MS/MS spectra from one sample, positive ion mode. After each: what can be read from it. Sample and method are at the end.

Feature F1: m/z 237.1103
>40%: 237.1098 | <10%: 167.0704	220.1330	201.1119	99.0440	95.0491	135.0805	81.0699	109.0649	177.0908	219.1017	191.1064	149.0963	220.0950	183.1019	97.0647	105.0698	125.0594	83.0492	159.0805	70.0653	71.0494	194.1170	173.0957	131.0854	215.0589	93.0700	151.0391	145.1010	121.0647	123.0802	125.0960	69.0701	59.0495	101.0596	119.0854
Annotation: Low-mass fragments fit 145.1010 C11H13+, 131.0854 C10H11+, 119.0854 C9H11+, 105.0698 C8H9+, 93.0700 C7H9+, 81.0699 C6H9+, 71.0494 C4H7O+, 70.0653 C4H8N+, 69.0701 C5H9+, 59.0495 C3H7O+. Possible markers: 70.0653 (proline immonium). RT = 1.5 min

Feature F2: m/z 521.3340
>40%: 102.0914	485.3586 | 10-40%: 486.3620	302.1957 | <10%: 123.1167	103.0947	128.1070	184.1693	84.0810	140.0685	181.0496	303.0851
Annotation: Neutral losses: HCl to 485.3586. Low-mass fragments fit 123.1167 C9H15+. RT = 1.5 min

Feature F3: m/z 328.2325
>40%: 89.0598 [C4H9O2+]	283.1747 [C12H27O7+ (C2H7N lost)]	133.0859 | 10-40%: 177.1122 [C8H17O4+ (C6H17NO3 lost)]	284.1780 | <10%: 328.2339 [precursor]	134.0892	90.0630	195.1228 [C8H19O5+ (C6H15NO2 lost)]	239.1491 [C10H23O6+ (C4H11NO lost)]	178.1159	107.0703	87.0442	221.1387	151.0963
Annotation: Tentatively CCOCCOCCOCCOCCOCCOCCO (C14H30O7, [M+NH4]+). Likely class: Organooxygen compounds. RT = 1.5 min.
Possible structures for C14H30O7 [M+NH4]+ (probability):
  CCOCCOCCOCCOCCOCCOCCO, p=63%
  something else, p=37%

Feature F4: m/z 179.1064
>40%: 179.1066 [precursor]	147.0440	161.0961 [C11H13O+ (H2O lost)]	107.0491 [C7H7O+ (C4H8O lost)]	133.1012	71.0494 [C4H7O+ (C7H8O lost)]	119.0491 [C8H7O+ (C3H8O lost)] | 10-40%: 105.0699 [C8H9+ (C3H6O2 lost)]	151.1117 [C10H15O+ (CO lost)]	119.0855 [C9H11+ (C2H4O2 lost)]	91.0542 [C7H7+ (C4H8O2 lost)]	143.0855 [C11H11+ (2 H2O lost)]	109.0647 [C7H9O+ (C4H6O lost)]	97.0284 [C5H5O2+ (C6H10 lost)]	93.0700 [C7H9+ (C4H6O2 lost)]	55.0183 [C3H3O+ (C8H12O lost)]	95.0492 [C6H7O+ (C5H8O lost)]	107.0856 [C8H11+ (C3H4O2 lost)]	109.1011 [C8H13+ (C3H2O2 lost)]	121.0648 [C8H9O+ (C3H6O lost)]	133.0648 [C9H9O+ (C2H6O lost)]	137.0962 [C9H13O+ (C2H2O lost)]	150.0549	81.0700 [C6H9+ (C5H6O2 lost)]	79.0545 [C6H7+ (C5H8O2 lost)]	137.0598 [C8H9O2+ (C3H6 lost)]	162.1001	95.0855 [C7H11+ (C4H4O2 lost)]	69.0338 [C4H5O+ (C7H10O lost)]	151.0757 [C9H11O2+ (C2H4 lost)] | <10%: 148.0475	85.0648 [C5H9O+ (C6H6O lost)]	108.0523	134.1048	123.0802	67.0545 [C5H7+ (C6H8O2 lost)]
Annotation: Composition C11H15O2+; not identified further. RT = 1.5 min

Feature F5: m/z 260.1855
>40%: 139.0754 [C8H11O2+ (C5H15NO2 lost)]	167.0704	129.0546 [C6H9O3+ (C7H17NO lost)]	123.0804	99.0441 [C5H7O2+ (C8H19NO2 lost)]	95.0491 [C6H7O+ (C7H19NO3 lost)]	125.0597 [C7H9O2+ (C6H17NO2 lost)]	143.1068 [C8H15O2+ (C5H11NO2 lost)]	97.0648 [C6H9O+ (C7H17NO3 lost)] | 10-40%: 109.0648 [C7H9O+ (C6H17NO3 lost)]	260.1851 [precursor]	127.0755 [C7H11O2+ (C6H15NO2 lost)]	137.0598 [C8H9O2+ (C5H17NO2 lost)]	225.1118	111.0805 [C7H11O+ (C6H15NO3 lost)]	125.0961	207.1019	81.0700 [C6H9+ (C7H17NO4 lost)]	151.0755	155.0704	165.0913 [C10H13O2+ (C3H13NO2 lost)]	135.0807	95.0856 [C7H11+ (C6H15NO4 lost)]	93.0698 [C7H9+ (C6H17NO4 lost)]	153.0911	71.0494 [C4H7O+ (C9H19NO3 lost)]	185.0808	107.0855 [C8H11+ (C5H15NO4 lost)]	149.0962	101.0598 [C5H9O2+ (C8H17NO2 lost)]	223.1330	183.1016 [C10H15O3+ (C3H11NO lost)]	195.1011	83.0494 [C5H7O+ (C8H19NO3 lost)]	55.0183 [C3H3O+]	141.0911 [C8H13O2+ (C5H13NO2 lost)]
Annotation: Ion C13H26NO4+, likely [M+NH4]+ of C13H22O4; structure open. A better scan would help confirm this. RT = 1.5 min

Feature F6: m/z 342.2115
>40%: 181.0495 [C9H9O4+ (C5H23NO4 lost)]	163.0754 [C10H11O2+ (C4H21NO6 lost)]	105.0335 [C7H5O+] | 10-40%: 97.0284 [C5H5O2+]	103.0389 [C4H7O3+]	140.0682	127.0388 [C6H7O3+]	297.1544 [C12H25O8+ (C2H7N lost)]	99.0441 [C5H7O2+]	89.0598 [C4H9O2+]	109.0283 [C6H5O2+] | <10%: 155.0702 [C8H11O3+ (C6H21NO5 lost)]	69.0338 [C4H5O+]	85.0285 [C4H5O2+]	81.0336 [C5H5O+]	133.0860	140.0466	131.0706 [C6H11O3+]	87.0440 [C4H7O2+]	95.0490 [C6H7O+]	217.0380	199.0599	175.0968	325.0916	323.1475	211.1447	177.1121	125.0594	183.1016	181.0844	147.0652	269.1585	165.0907	281.1353	71.0495	83.0492
Annotation: Ion C14H32NO8+, likely [M+NH4]+ of C14H28O8; structure open. A better scan would help confirm this. RT = 1.5 min

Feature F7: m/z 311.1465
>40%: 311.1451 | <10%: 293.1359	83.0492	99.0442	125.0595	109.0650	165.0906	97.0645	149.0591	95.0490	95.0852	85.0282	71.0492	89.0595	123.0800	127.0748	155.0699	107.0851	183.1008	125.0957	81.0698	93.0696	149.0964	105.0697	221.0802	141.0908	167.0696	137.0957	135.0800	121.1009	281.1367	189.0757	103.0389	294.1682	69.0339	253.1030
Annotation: Formula candidates: C11H23N2O8+, score 0.10. Neutral losses: H2O to 293.1359, CH2O to 281.1367. Low-mass fragments fit 107.0851 C8H11+, 105.0697 C8H9+, 103.0389 C4H7O3+, 95.0852 C7H11+, 93.0696 C7H9+, 89.0595 C4H9O2+, 85.0282 C4H5O2+, 81.0698 C6H9+, 69.0339 C4H5O+. Possible markers: 89.0595 (polyethylene glycol unit). RT = 1.5 min

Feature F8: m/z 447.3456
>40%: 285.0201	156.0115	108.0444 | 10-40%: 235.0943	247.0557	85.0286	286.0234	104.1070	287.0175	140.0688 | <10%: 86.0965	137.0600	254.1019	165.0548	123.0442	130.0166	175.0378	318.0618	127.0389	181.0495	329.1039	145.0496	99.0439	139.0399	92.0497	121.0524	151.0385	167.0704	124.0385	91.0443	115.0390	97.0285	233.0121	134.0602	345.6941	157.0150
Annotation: Ion formula probably C28H47O4+. The call may need more than this one scan. Much of the strong signal is not assigned to this ion. RT = 1.5 min

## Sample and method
Sample origin: Homo sapiens
Instrument: Q Exactive
Method: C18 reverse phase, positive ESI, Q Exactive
Time: day 8
Extract: ethanol-water (9:1)
Material: oral cavity swab
